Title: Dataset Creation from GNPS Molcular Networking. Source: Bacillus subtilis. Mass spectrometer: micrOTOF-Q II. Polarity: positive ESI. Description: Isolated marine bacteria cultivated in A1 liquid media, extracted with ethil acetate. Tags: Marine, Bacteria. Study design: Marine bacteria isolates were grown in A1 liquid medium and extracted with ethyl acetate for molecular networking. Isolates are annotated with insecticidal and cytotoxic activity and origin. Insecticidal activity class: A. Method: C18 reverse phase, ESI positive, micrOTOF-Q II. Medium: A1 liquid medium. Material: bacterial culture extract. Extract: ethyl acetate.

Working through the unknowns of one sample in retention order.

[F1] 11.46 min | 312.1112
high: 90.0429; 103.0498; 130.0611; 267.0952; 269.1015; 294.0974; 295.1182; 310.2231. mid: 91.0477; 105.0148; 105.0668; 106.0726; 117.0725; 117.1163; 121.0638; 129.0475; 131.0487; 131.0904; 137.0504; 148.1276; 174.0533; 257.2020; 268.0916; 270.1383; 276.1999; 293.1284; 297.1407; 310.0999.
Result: Neutral losses: H2O to 294.0974, HNCO to 269.1015. No confident formula. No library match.

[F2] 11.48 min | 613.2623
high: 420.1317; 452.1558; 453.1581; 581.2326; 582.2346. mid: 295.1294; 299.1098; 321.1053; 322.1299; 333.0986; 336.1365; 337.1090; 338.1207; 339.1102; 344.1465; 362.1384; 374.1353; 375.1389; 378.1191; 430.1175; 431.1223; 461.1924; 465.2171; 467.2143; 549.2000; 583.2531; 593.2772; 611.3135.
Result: Neutral losses: CH2O to 583.2531, CH4O to 581.2326. No confident formula. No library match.

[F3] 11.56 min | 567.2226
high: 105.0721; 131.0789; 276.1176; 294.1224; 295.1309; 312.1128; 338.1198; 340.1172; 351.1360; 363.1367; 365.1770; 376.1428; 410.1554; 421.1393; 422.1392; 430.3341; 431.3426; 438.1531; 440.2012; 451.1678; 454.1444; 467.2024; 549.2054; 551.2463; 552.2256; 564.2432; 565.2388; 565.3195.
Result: Neutral losses: H2O to 549.2054. No confident formula. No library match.

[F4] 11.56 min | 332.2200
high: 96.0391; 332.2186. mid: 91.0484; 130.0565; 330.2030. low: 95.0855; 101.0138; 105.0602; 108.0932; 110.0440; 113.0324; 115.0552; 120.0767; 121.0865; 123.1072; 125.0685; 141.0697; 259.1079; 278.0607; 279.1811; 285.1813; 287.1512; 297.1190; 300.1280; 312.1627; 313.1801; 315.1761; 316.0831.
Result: Fragments with one fitting formula: 113.0324 C4H5N2O2+. No confident formula. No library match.

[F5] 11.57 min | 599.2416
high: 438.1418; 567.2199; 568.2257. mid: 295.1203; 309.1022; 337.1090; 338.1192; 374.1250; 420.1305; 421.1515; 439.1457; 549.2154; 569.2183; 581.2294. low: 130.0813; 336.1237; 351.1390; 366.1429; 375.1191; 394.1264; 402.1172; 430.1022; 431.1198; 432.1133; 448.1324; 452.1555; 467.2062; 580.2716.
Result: Candidate ion formulas, none certain: C34H35N2O8+, score 0.27. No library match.

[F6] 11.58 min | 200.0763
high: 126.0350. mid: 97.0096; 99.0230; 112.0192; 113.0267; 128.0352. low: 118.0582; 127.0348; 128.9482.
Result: Candidate ion formulas, none certain: C9H14NO2S+, score 0.18. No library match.

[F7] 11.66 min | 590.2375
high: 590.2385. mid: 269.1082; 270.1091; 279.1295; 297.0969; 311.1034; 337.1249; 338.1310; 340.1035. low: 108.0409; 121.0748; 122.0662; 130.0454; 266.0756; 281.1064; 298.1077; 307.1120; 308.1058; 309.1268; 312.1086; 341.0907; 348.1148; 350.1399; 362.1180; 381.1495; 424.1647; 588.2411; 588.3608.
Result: Candidate ion formulas, none certain: C33H36NO9+, score 0.11. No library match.

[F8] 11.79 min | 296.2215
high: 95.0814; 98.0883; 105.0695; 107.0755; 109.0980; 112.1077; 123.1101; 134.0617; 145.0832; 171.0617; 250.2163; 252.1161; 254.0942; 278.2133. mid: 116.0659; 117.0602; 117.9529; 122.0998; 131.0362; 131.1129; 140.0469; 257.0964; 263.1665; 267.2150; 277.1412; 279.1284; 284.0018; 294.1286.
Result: Neutral losses: CH2O2 to 250.2163. No confident formula. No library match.

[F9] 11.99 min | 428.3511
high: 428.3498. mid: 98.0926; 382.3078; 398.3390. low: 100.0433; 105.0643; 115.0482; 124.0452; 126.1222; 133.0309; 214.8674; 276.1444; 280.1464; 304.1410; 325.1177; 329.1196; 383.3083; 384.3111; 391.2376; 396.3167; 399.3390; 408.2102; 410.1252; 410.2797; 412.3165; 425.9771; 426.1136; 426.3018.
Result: Neutral losses: CH2O to 398.3390, C2H6O to 382.3078. Fragments with one fitting formula: 115.0482 C4H7N2O2+. No confident formula. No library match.

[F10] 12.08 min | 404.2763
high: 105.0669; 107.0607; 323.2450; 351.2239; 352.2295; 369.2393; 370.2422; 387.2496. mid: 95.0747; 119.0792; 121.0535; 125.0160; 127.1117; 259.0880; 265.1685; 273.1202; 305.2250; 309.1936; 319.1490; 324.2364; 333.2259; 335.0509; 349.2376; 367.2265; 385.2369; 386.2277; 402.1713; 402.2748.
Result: Ion formula probably C24H38NO4+. Some main peaks are unassigned, so the spectrum may be mixed.

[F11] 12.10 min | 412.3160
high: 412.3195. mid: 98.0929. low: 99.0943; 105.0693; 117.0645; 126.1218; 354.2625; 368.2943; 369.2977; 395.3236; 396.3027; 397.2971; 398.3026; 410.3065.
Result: Composition C27H42NO2+; not identified further.

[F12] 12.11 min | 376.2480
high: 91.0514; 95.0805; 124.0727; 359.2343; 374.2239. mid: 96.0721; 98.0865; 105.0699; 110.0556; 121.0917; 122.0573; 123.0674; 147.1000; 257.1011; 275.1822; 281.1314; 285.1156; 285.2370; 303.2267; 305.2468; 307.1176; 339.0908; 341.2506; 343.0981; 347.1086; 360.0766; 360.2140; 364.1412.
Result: Ion formula probably C22H34NO4+.

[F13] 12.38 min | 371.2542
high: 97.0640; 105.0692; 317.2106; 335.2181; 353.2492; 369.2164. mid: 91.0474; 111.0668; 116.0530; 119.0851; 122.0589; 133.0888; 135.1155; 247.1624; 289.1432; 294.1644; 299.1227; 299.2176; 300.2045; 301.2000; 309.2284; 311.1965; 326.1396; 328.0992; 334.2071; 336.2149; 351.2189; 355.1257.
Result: Neutral losses: H2O + NH3 to 336.2149. No confident formula. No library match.

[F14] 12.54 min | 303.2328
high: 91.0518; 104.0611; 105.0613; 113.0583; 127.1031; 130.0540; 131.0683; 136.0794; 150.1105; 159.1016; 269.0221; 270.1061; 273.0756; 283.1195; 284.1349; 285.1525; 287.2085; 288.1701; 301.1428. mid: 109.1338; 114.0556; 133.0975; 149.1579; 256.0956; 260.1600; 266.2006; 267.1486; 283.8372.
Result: Fragments with one fitting formula: 150.1105 C6H16NO3+. No confident formula. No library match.

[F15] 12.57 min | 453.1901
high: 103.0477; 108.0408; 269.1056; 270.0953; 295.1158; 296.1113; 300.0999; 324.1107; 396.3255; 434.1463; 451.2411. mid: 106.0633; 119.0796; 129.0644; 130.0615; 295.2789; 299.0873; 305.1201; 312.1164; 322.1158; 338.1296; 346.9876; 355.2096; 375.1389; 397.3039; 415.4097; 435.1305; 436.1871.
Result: Neutral losses: C6H6 to 375.1389, H3PO4 to 355.2096. Fragments with one fitting formula: 119.0796 C4H11N2O2+. No confident formula. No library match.
